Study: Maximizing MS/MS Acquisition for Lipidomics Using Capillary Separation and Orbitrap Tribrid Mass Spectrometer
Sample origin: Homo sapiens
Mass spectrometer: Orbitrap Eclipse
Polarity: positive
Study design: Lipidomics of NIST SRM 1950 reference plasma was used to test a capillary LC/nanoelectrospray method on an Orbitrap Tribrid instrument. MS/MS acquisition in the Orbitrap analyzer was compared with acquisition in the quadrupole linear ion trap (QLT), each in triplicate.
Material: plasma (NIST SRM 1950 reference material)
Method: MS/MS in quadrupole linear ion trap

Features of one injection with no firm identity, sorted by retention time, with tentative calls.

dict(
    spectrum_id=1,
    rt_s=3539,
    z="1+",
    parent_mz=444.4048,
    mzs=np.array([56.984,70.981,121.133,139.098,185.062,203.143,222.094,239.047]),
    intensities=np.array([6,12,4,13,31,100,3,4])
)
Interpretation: Best ion formula, uncertain: C26H54NO4+. (p = 0.71).
Fragment ions: 203.143 = C14H19O+

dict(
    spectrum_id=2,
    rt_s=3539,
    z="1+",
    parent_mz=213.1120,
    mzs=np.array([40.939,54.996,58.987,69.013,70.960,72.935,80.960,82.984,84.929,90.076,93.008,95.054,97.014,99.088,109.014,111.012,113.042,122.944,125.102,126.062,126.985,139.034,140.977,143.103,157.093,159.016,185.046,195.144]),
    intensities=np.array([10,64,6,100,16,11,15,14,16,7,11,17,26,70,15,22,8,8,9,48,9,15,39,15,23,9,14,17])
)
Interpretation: Best ion formula, uncertain: C11H17O4+. This ion alone may not settle the call. Some main peaks are unassigned, so the spectrum may be mixed.

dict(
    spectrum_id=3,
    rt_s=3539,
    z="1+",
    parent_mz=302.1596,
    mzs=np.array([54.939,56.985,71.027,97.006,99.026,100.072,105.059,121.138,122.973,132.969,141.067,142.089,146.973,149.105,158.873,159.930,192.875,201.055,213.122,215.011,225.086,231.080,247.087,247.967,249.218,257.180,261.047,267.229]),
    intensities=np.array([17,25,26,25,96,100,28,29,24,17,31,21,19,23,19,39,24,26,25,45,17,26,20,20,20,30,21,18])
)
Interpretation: Ion formula C14H24NO6+; adduct and structure open. A better scan would help confirm this. Some main peaks are unassigned, so the spectrum may be mixed.

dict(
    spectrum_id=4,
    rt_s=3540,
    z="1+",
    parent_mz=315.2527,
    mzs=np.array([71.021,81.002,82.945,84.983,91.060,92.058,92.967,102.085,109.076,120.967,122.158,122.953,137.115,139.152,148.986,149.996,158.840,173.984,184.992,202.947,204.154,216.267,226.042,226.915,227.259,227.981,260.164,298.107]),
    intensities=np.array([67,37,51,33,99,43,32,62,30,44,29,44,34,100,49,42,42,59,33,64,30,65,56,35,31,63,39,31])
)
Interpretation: Unassigned.

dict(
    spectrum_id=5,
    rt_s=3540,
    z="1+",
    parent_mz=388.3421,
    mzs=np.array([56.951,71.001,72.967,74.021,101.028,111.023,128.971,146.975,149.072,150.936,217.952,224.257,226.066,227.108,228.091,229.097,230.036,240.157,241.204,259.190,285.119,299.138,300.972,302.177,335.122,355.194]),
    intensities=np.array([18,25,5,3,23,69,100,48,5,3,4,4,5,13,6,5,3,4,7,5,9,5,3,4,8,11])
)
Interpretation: Best ion formula, uncertain: C22H46NO4+. Some main peaks are unassigned, so the spectrum may be mixed.

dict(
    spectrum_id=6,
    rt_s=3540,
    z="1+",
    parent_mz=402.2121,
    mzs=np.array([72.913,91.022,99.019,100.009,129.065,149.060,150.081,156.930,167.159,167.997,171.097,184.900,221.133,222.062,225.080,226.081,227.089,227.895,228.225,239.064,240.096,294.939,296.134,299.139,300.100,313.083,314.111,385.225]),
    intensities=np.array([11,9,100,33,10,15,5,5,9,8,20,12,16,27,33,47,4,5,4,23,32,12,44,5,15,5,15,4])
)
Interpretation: Likely siloxane background ion. A better scan would help confirm this. (p = 0.93)

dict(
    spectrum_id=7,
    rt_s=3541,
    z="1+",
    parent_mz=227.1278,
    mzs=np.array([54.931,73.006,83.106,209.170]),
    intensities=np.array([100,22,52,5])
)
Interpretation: Best ion formula, uncertain: C12H19O4+. This ion alone may not settle the call. Some main peaks are unassigned, so the spectrum may be mixed.

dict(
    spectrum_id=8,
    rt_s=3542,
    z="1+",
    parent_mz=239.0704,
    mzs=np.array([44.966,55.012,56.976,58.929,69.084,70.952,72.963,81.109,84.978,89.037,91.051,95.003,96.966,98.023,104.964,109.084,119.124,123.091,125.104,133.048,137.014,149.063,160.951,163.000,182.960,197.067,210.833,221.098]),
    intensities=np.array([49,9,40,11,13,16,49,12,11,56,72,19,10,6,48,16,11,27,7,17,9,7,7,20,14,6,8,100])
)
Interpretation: No confident match or formula.

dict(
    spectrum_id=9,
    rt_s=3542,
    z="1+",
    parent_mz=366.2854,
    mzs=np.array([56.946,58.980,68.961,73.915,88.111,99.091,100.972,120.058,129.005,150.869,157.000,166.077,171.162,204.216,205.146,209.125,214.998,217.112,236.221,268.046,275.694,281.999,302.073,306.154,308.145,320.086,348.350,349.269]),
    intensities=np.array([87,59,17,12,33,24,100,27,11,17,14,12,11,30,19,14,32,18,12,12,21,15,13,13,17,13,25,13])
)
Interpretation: Unassigned.

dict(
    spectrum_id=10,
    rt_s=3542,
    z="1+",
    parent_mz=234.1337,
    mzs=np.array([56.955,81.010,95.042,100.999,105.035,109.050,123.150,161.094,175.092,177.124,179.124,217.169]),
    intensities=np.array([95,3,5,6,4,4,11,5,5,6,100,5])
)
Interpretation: Best ion formula, uncertain: C10H20NO5+. A better scan would help confirm this. Some main peaks are unassigned, so the spectrum may be mixed.

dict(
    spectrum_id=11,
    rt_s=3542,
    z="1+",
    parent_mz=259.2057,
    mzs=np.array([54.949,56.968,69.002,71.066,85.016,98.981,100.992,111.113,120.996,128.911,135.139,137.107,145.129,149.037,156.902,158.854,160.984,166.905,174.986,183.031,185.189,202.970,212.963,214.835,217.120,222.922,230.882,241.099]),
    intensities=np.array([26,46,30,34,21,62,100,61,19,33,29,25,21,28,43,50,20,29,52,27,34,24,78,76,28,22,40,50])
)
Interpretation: Best ion formula, uncertain: C18H27O+. Some main peaks are unassigned, so the spectrum may be mixed.

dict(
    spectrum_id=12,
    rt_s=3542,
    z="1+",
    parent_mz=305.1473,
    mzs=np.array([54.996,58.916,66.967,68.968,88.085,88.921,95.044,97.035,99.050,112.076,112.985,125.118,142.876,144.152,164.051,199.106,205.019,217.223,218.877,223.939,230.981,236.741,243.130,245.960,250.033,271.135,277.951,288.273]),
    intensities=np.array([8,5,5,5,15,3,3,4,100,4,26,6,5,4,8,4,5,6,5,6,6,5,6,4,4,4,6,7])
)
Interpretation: Best ion formula, uncertain: C14H22N2NaO4+. This ion alone may not settle the call. Some main peaks are unassigned, so the spectrum may be mixed.

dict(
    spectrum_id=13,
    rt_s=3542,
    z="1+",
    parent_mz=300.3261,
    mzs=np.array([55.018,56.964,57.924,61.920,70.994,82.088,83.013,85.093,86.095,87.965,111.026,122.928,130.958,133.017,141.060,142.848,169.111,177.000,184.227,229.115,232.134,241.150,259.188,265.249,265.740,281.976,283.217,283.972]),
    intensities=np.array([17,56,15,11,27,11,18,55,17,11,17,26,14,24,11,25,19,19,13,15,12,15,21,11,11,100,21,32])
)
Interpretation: Unassigned.

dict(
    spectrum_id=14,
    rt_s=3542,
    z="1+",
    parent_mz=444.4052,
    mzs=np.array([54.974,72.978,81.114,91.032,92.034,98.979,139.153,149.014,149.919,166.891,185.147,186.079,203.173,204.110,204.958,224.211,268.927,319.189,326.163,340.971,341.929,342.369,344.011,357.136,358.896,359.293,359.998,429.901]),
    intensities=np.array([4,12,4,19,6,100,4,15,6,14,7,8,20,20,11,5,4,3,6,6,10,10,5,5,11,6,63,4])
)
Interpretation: Best ion formula, uncertain: C26H54NO4+. A better scan would help confirm this. Some main peaks are unassigned, so the spectrum may be mixed.

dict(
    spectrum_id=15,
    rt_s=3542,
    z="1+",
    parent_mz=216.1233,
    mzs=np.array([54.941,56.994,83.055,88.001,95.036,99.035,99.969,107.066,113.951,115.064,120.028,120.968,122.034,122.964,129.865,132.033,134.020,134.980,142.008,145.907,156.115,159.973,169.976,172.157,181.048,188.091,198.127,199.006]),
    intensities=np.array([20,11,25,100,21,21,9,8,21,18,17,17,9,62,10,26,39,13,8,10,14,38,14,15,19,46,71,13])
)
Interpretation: Best ion formula, uncertain: C10H18NO4+. Some main peaks are unassigned, so the spectrum may be mixed.
